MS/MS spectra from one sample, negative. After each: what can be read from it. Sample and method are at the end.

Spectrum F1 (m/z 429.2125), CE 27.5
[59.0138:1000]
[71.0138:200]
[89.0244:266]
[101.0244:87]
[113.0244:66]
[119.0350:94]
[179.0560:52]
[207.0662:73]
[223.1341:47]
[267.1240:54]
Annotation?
Ion C21H33O9-, likely [M-H]- of C21H34O9; structure open. Estimated probability 0.73.
Annotated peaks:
  59.0138: C2H3O2-
  71.0138: C3H3O2-
  89.0244: C3H5O3-
  101.0244: C4H5O3-
  113.0244: C5H5O3-
  119.0350: C4H7O4-
  179.0560: C6H11O6-
  207.0662: C11H11O4-
  223.1341: C13H19O3-
  267.1240: C14H19O5-

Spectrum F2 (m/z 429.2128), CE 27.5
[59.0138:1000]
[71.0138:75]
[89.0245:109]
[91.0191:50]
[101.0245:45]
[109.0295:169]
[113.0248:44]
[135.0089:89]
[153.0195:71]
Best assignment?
Ion C21H33O9-, likely [M-H]- of C21H34O9; structure open. Estimated probability 0.72.
Annotated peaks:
  59.0138: C2H3O2-
  71.0138: C3H3O2-
  89.0245: C3H5O3-
  101.0245: C4H5O3-
  109.0295: C6H5O2-
  113.0248: C5H5O3-
  153.0195: C7H5O4-

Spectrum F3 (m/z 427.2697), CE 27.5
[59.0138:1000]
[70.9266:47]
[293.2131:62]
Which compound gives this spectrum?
Tentative composition C23H39O7-. Estimated probability 0.89.
Annotated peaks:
  59.0138: C2H3O2-
  293.2131: C18H29O3-

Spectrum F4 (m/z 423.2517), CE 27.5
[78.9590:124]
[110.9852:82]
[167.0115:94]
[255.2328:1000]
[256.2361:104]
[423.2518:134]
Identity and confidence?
[M-H]- of C20H41O7P; a weak lead is CCCCCCCCCCCCCCCC(=O)OCC(O)COP(=O)(O)OC or something close to it. Likely class: Glycerophospholipids. Estimated probability 0.56.
Candidates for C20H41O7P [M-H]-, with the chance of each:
  CCCCCCCCCCCCCCCC(=O)OCC(O)COP(=O)(O)OC: 56%
  CCCCCCCCCCCCCCCC(=O)OC(CO)COP(=O)(O)OC (in silico): 4%
  (2-methoxy-3-phosphonooxypropyl) hexadecanoate, CCCCCCCCCCCCCCCC(=O)OCC(COP(=O)(O)O)OC: 4%
  something else: 36%
Annotated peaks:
  78.9590: O3P-
  110.9852: CH4O4P-
  167.0115: C4H8O5P-
  255.2328: C16H31O2-
  423.2518: C20H40O7P- (precursor)

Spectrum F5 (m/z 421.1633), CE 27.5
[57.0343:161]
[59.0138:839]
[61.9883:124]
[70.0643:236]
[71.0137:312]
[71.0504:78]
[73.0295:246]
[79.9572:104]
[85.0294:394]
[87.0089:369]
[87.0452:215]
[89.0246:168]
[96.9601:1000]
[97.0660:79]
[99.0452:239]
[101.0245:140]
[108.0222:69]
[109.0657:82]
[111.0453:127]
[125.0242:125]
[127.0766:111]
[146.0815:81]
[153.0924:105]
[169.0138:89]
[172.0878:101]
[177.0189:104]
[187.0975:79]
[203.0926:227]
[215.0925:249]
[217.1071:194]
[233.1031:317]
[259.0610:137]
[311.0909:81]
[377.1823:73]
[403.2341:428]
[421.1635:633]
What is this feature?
Fragments with one fitting formula: 172.0878 C10H10N3-, 153.0924 C9H13O2-, 127.0766 C7H11O2-, 125.0242 C6H5O3-, 111.0453 C6H7O2-, 109.0657 C7H9O-, 101.0245 C4H5O3-, 99.0452 C5H7O2-, 97.0660 C6H9O-, 89.0246 C3H5O3-, 87.0452 C4H7O2-, 87.0089 C3H3O3-, 85.0294 C4H5O2-, 73.0295 C3H5O2-, 71.0504 C4H7O-, 71.0137 C3H3O2-, 59.0138 C2H3O2-, 57.0343 C3H5O-. Commonly read as 89.0246 (lactate), though other structures fit. Formula: undetermined. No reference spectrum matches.

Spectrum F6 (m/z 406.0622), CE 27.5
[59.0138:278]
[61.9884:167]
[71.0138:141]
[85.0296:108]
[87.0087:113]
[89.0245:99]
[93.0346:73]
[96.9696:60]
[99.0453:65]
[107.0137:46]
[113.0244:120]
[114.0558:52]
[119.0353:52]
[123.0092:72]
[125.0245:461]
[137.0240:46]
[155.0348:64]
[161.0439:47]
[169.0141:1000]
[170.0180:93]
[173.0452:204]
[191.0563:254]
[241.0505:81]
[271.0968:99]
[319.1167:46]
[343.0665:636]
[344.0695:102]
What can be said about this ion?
Fragments with one fitting formula: 125.0245 C6H5O3-, 119.0353 C4H7O4-, 114.0558 C5H8NO2-, 113.0244 C5H5O3-, 99.0453 C5H7O2-, 93.0346 C6H5O-, 89.0245 C3H5O3-, 87.0087 C3H3O3-, 85.0296 C4H5O2-, 71.0138 C3H3O2-, 59.0138 C2H3O2-. Formula: undetermined. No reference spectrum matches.

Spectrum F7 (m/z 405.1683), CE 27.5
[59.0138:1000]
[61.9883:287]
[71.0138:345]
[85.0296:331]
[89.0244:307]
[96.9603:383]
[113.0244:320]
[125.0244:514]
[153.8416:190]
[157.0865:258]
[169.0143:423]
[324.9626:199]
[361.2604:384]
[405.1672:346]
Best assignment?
Fragments with one fitting formula: 125.0244 C6H5O3-, 113.0244 C5H5O3-, 89.0244 C3H5O3-, 85.0296 C4H5O2-, 71.0138 C3H3O2-, 59.0138 C2H3O2-. Commonly read as 113.0244 (hexuronic acid or hexose fragment), 89.0244 (lactate), though other structures fit. Formula: undetermined. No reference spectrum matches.

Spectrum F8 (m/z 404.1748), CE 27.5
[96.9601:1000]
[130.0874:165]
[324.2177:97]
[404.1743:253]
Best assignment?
Ion C18H30NO7S-, likely [M-H]- of C18H31NO7S; structure open. Estimated probability 0.80.
Annotated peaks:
  96.9601: HO4S-
  130.0874: C6H12NO2-
  324.2177: C18H30NO4- (loss of SO3)
  404.1743: C18H30NO7S- (precursor)

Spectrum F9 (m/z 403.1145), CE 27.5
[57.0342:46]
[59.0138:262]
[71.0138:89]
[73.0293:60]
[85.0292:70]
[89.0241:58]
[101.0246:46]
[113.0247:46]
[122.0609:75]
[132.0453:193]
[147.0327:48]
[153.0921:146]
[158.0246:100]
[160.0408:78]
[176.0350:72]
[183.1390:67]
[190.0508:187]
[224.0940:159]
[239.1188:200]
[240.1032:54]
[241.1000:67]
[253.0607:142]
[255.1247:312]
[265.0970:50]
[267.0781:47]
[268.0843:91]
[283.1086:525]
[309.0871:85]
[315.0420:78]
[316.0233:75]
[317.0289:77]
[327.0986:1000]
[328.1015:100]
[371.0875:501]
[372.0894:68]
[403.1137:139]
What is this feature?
Ion C19H19N2O8-, likely [M-H]- of C19H20N2O8; structure open. Estimated probability 0.89.
Annotated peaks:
  57.0342: C3H5O-
  59.0138: C2H3O2-
  71.0138: C3H3O2-
  73.0293: C3H5O2-
  85.0292: C4H5O2-
  89.0241: C3H5O3-
  101.0246: C4H5O3-
  113.0247: C5H5O3-
  122.0609: C7H8NO-
  132.0453: C8H6NO-
  153.0921: C9H13O2-
  160.0408: C9H6NO2-
  176.0350: C9H6NO3-
  190.0508: C10H8NO3-
  224.0940: C11H14NO4-
  239.1188: C15H15N2O-
  240.1032: C15H14NO2-
  267.0781: C15H11N2O3-
  283.1086: C16H15N2O3-
  327.0986: C17H15N2O5- (loss of C2H4O3)
  403.1137: C19H19N2O8- (precursor)

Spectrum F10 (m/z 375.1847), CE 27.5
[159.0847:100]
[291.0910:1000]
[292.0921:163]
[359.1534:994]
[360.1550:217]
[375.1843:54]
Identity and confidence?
Tentative formulas, best first: C20H28N2O3P- (59% of fragment height); C21H28ClN2O2- (59% of fragment height). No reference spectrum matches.

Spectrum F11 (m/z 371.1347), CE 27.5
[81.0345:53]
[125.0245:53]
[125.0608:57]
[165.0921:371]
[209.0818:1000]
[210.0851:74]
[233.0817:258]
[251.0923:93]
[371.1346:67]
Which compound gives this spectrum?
[M-H]- of C17H24O9; a weak lead is 1-[(3-methylbutanoyl)phloroglucinyl]-glucopyranoside, CC(C)CC(=O)c1c(O)cc(O)cc1OC1OC(CO)C(O)C(O)C1O or something close to it. Likely class: Organooxygen compounds. Estimated probability 0.51.
Candidates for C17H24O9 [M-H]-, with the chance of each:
  1-[(pentanoyl)-phloroglucinyl]-glucopyranoside, CCCCC(=O)c1c(O)cc(O)cc1OC1OC(CO)C(O)C(O)C1O: 6%
  1-[(3-methylbutanoyl)phloroglucinyl]-glucopyranoside, CC(C)CC(=O)c1c(O)cc(O)cc1OC1OC(CO)C(O)C(O)C1O: 4%
  something else: 90%
Annotated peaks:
  81.0345: C5H5O-
  125.0245: C6H5O3-
  125.0608: C7H9O2-
  165.0921: C10H13O2-
  209.0818: C11H13O4-
  233.0817: C13H13O4-
  251.0923: C13H15O5-
  371.1346: C17H23O9- (precursor)

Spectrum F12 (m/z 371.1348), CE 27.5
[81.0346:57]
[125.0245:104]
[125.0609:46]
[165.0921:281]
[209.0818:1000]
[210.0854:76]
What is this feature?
[M-H]- of C17H24O9; a weak lead is 1-[(3-methylbutanoyl)phloroglucinyl]-glucopyranoside, CC(C)CC(=O)c1c(O)cc(O)cc1OC1OC(CO)C(O)C(O)C1O or something close to it. Likely class: Organooxygen compounds. Estimated probability 0.51.
Candidates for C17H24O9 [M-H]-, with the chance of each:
  1-[(pentanoyl)-phloroglucinyl]-glucopyranoside, CCCCC(=O)c1c(O)cc(O)cc1OC1OC(CO)C(O)C(O)C1O: 6%
  1-[(3-methylbutanoyl)phloroglucinyl]-glucopyranoside, CC(C)CC(=O)c1c(O)cc(O)cc1OC1OC(CO)C(O)C(O)C1O: 4%
  something else: 90%
Annotated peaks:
  81.0346: C5H5O-
  125.0245: C6H5O3-
  125.0609: C7H9O2-
  165.0921: C10H13O2-
  209.0818: C11H13O4-

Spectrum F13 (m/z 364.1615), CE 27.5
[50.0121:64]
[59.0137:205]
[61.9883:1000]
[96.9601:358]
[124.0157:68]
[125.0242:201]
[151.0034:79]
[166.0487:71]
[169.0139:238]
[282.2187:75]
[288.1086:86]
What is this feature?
Tentative composition C15H26NO9-. Estimated probability 0.58.
Annotated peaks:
  59.0137: C2H3O2-
  125.0242: C6H5O3-
  169.0139: C7H5O5-
  288.1086: C12H18NO7- (loss of C3H8O2)

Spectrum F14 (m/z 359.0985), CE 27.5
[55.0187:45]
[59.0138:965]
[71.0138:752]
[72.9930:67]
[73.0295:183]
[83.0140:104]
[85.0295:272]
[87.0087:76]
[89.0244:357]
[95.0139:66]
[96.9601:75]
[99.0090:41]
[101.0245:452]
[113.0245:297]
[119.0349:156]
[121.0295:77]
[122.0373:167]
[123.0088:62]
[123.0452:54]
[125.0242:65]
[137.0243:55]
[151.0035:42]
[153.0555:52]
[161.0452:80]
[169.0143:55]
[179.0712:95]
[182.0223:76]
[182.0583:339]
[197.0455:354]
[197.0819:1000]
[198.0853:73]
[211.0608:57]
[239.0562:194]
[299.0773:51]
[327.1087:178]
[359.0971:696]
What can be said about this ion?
[M-H]- of C15H20O10; a weak lead is COc1cc(C(=O)OCC2OC(O)C(O)C(O)C2O)cc(OC)c1O or something close to it. Estimated probability 0.60.
Candidates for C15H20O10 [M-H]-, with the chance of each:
  COc1cc(C(=O)OCC2OC(O)C(O)C(O)C2O)cc(OC)c1O: 60%
  something else: 40%
Annotated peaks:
  55.0187: C3H3O-
  59.0138: C2H3O2-
  71.0138: C3H3O2-
  72.9930: C2HO3-
  73.0295: C3H5O2-
  83.0140: C4H3O2-
  85.0295: C4H5O2-
  87.0087: C3H3O3-
  89.0244: C3H5O3-
  95.0139: C5H3O2-
  99.0090: C4H3O3-
  101.0245: C4H5O3-
  113.0245: C5H5O3-
  119.0349: C4H7O4-
  121.0295: C7H5O2-
  122.0373: C7H6O2-•
  123.0452: C7H7O2-
  125.0242: C6H5O3-
  137.0243: C7H5O3-
  153.0555: C8H9O3-
  161.0452: C6H9O5-
  169.0143: C7H5O5-
  179.0712: C10H11O3-
  182.0583: C9H10O4-•
  197.0455: C9H9O5-
  197.0819: C10H13O4-
  211.0608: C10H11O5-
  239.0562: C11H11O6-
  299.0773: C13H15O8- (loss of C2H4O2)
  359.0971: C15H19O10- (precursor)

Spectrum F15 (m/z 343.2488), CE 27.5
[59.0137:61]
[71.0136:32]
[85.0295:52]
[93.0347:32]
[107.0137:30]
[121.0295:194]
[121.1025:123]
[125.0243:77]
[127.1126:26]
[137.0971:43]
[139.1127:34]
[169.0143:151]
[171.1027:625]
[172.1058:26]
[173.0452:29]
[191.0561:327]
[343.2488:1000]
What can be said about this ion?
Likely the lipid FA 19:1;O3 (C19H36O5, [M-H]-). Estimated probability 0.82.
Annotated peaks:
  59.0137: C2H3O2-
  71.0136: C3H3O2-
  85.0295: C4H5O2-
  93.0347: C6H5O-
  121.0295: C7H5O2-
  121.1025: C9H13-
  125.0243: C6H5O3-
  127.1126: C8H15O-
  137.0971: C9H13O-
  139.1127: C9H15O-
  171.1027: C9H15O3-
  173.0452: C7H9O5-
  343.2488: C19H35O5- (precursor)

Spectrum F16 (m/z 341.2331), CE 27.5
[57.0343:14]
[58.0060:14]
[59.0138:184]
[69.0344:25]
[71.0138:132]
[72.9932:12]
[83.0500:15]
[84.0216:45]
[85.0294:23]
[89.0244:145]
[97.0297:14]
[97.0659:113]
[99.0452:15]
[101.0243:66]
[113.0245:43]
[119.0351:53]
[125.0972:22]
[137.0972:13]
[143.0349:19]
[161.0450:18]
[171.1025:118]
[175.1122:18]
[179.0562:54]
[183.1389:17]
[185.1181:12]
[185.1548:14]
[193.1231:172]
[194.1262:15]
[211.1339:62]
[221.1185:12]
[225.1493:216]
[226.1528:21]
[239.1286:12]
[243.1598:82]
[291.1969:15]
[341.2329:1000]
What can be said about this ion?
A weak lead: FA 18:2;O3 methyl ester, C19H34O5, [M-H]-. Estimated probability 0.59.
Annotated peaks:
  57.0343: C3H5O-
  59.0138: C2H3O2-
  69.0344: C4H5O-
  71.0138: C3H3O2-
  72.9932: C2HO3-
  83.0500: C5H7O-
  85.0294: C4H5O2-
  89.0244: C3H5O3-
  97.0297: C5H5O2-
  97.0659: C6H9O-
  99.0452: C5H7O2-
  101.0243: C4H5O3-
  113.0245: C5H5O3-
  119.0351: C4H7O4-
  125.0972: C8H13O-
  137.0972: C9H13O-
  143.0349: C6H7O4-
  161.0450: C6H9O5-
  171.1025: C9H15O3-
  175.1122: C12H15O-
  183.1389: C11H19O2-
  185.1181: C10H17O3-
  185.1548: C11H21O2-
  193.1231: C12H17O2-
  211.1339: C12H19O3-
  225.1493: C13H21O3-
  239.1286: C13H19O4-
  243.1598: C13H23O4- (loss of C6H10O)
  291.1969: C18H27O3- (loss of CH6O2)
  341.2329: C19H33O5- (precursor)

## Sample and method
Source given for the study: Calliandra haematocephala
Mass spectrometer: Q Exactive
Dataset: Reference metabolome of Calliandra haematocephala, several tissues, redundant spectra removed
